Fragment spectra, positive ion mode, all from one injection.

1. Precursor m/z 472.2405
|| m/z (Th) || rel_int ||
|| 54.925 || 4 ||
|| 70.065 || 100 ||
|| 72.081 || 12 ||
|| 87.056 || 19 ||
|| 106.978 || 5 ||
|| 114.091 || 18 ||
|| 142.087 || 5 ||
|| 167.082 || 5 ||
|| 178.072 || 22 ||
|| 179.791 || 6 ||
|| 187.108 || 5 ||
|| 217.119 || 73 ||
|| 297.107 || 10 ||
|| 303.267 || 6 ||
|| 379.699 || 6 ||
Likely formula C20H33N5O8 ([M+H]+, ion C20H34N5O8+). This scan alone may not settle the call. (p = 0.72). tR 1.8 min.
Assigned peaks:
70.065 C4H8N+
72.081 C4H10N+
87.056 C3H7N2O+
114.091 C6H12NO+
142.087 C7H12NO2+
167.082 C8H11N2O2+
187.108 C8H15N2O3+
217.119 C9H17N2O4+
297.107 C11H15N5O5+•

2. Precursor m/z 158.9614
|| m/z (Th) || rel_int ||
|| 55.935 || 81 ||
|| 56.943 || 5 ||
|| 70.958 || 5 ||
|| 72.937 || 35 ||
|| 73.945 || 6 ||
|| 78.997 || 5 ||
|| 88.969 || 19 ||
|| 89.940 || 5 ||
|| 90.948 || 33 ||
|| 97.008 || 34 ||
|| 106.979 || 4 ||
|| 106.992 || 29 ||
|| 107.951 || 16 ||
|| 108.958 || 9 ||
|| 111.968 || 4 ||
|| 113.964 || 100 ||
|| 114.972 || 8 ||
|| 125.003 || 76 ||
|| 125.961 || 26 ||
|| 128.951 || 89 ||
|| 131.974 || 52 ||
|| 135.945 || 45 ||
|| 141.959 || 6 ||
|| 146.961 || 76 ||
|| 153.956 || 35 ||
Reads as inorganic or metal-containing ion. (p = 0.80). tR 1.7 min.

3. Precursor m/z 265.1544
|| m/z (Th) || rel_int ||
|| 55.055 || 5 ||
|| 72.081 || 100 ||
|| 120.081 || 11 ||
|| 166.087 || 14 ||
[M+H]+ of C14H20N2O3; probably Valylphenylalanine, CC(C)C(N)C(=O)NC(Cc1ccccc1)C(=O)O or a near isomer. Class: Carboxylic acids and derivatives. (p = 0.77). tR 1.8 min.
Chance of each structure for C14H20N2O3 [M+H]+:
Valylphenylalanine, CC(C)C(N)C(=O)NC(Cc1ccccc1)C(=O)O 0.77
none of these 0.23
Assigned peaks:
55.055 C4H7+
72.081 C4H10N+
120.081 C8H10N+
166.087 C9H12NO2+ loss of C5H9NO

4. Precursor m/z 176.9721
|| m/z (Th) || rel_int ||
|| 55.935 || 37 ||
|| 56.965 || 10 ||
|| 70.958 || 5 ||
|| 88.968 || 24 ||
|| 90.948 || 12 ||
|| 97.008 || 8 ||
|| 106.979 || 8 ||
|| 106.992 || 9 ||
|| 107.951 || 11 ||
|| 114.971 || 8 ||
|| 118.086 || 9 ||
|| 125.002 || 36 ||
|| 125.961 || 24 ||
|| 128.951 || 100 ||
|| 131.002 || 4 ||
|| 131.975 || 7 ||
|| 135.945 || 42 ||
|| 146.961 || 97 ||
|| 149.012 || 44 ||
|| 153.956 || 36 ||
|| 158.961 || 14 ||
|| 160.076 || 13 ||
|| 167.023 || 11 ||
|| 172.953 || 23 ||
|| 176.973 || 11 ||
Reads as inorganic or metal-containing ion. (p = 0.80). tR 1.8 min.

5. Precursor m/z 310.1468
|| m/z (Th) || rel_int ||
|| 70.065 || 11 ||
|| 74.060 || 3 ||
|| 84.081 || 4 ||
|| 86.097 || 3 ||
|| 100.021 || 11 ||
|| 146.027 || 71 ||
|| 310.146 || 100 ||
Likely formula C16H23NO3S ([M+H]+, ion C16H24NO3S+). This scan alone may not settle the call. (p = 0.76). tR 1.9 min.
Assigned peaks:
70.065 C4H8N+
74.060 C3H8NO+
84.081 C5H10N+
86.097 C5H12N+
100.021 C4H6NS+
146.027 C5H8NO2S+
310.146 precursor

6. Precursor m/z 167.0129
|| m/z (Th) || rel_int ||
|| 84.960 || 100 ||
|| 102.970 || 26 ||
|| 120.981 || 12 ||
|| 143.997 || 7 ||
Reads as inorganic or metal-containing ion. (p = 0.80). tR 1.8 min.

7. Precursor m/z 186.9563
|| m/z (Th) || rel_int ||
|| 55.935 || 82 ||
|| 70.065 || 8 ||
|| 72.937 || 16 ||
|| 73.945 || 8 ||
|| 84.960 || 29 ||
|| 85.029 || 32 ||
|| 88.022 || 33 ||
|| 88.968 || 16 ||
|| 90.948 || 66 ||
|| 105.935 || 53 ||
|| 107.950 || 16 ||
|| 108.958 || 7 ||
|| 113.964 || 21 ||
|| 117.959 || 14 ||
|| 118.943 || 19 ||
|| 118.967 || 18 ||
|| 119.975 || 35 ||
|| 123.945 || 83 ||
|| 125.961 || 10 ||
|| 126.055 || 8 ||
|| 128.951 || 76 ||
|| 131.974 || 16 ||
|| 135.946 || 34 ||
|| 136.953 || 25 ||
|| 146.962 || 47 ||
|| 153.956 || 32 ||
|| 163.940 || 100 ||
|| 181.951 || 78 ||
Reads as inorganic or metal-containing ion. (p = 0.80). tR 1.8 min.

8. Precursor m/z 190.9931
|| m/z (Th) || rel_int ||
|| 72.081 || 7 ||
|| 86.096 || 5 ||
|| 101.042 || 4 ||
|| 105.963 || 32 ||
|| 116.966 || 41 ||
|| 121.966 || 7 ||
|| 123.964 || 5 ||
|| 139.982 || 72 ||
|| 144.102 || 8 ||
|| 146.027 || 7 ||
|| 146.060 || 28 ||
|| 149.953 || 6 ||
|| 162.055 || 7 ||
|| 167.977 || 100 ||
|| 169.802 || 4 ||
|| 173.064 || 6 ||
Reads as inorganic or metal-containing ion. (p = 0.80). tR 1.7 min.

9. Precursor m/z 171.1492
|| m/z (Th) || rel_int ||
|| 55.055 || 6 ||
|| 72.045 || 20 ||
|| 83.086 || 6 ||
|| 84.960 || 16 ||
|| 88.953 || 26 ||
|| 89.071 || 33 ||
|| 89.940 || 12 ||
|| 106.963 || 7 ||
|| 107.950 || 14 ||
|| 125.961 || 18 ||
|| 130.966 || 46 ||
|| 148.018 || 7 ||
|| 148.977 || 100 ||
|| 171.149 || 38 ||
Best ion formula, uncertain: C9H19N2O+. Some main peaks are unassigned, so the spectrum may be mixed. tR 1.7 min.

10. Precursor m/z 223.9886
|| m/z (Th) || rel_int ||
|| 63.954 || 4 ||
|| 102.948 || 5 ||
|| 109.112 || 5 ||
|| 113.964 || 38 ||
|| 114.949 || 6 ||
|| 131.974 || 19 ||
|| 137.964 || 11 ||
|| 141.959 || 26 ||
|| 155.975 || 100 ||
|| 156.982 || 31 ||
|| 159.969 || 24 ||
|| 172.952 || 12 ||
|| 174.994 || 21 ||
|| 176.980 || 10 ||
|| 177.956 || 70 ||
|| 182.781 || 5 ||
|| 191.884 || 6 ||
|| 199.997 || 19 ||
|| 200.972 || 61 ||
Reads as inorganic or metal-containing ion. (p = 0.80). tR 1.9 min.

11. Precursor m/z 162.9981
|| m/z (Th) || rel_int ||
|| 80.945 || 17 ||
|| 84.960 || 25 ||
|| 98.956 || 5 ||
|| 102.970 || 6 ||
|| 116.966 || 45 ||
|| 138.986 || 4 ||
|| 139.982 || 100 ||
Reads as inorganic or metal-containing ion. This scan alone may not settle the call. (p = 0.78). tR 1.7 min.

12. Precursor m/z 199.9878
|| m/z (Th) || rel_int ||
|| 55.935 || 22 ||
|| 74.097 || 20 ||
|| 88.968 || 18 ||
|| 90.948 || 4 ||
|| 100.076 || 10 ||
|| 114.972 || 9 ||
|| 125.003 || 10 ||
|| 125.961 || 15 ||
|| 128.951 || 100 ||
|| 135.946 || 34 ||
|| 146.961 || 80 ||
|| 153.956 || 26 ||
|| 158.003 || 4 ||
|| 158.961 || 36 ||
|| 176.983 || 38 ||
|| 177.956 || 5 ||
Reads as inorganic or metal-containing ion. (p = 0.80). tR 1.7 min.

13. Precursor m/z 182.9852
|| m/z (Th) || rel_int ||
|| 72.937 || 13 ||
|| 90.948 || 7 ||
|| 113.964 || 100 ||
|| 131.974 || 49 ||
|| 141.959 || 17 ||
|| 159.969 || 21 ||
Reads as inorganic or metal-containing ion. (p = 0.80). tR 1.6 min.

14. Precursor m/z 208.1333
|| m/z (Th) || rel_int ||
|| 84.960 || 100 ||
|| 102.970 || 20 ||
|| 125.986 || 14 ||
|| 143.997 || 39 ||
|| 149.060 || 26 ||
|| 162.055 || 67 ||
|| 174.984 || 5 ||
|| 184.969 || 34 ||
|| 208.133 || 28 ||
Best ion formula, uncertain: C12H18NO2+. Some main peaks are unassigned, so the spectrum may be mixed. tR 1.8 min.

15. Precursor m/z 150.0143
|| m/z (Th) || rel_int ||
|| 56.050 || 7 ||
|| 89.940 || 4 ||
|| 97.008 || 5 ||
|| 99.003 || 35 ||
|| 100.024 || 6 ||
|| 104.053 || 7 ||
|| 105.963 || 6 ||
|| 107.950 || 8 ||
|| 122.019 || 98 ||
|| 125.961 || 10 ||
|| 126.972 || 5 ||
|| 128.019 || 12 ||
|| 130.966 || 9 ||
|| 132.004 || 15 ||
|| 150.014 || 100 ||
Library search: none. No formula scored well. Losses from the precursor: H2O to 132.004, CO to 122.019. tR 1.9 min.

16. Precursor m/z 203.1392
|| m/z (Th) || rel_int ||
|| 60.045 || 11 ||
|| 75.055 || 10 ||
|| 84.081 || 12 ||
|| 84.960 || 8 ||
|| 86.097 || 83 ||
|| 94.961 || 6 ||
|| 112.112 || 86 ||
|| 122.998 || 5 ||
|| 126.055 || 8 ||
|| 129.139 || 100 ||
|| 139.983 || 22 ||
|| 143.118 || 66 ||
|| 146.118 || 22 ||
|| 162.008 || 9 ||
Likely formula C9H18N2O3 ([M+H]+, ion C9H19N2O3+). Class: Carboxylic acids and derivatives. (p = 0.83). tR 1.7 min.
Chance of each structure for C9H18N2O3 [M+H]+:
methyl (2S,3S)-2-[(2-aminoacetyl)amino]-3-methylpentanoate, CCC(C)C(NC(=O)CN)C(=O)OC 0.11
none of these 0.89
Assigned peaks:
60.045 C2H6NO+
75.055 C2H7N2O+
84.081 C5H10N+
86.097 C5H12N+
112.112 C7H14N+ loss of C2H5NO3
126.055 C6H8NO2+ loss of C3H11NO
129.139 C7H17N2+ loss of C2H2O3
143.118 C7H15N2O+ loss of C2H4O2
146.118 C7H16NO2+ loss of C2H3NO

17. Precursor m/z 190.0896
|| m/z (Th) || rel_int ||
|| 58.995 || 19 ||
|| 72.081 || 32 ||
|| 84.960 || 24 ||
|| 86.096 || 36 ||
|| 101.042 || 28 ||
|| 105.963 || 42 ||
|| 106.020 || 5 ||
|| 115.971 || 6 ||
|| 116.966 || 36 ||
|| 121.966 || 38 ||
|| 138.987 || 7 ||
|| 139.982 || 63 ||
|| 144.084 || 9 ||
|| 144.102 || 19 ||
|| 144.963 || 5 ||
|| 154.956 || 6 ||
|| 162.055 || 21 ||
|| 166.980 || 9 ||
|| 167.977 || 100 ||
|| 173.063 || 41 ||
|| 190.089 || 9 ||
Composition C8H16NO2S+; not identified further. This scan alone may not settle the call. Some main peaks are unassigned, so the spectrum may be mixed. tR 1.7 min.

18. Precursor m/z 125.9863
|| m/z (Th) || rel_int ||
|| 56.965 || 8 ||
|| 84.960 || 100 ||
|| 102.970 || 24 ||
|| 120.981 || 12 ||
Likely calcium adduct ion: CaC3H4NO2+. (p = 0.65). tR 1.7 min.

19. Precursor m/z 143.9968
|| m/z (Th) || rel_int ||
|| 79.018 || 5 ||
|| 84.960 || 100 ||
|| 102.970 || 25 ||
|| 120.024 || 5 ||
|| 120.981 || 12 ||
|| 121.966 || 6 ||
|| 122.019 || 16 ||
Reads as inorganic or metal-containing ion. (p = 0.80). tR 1.6 min.
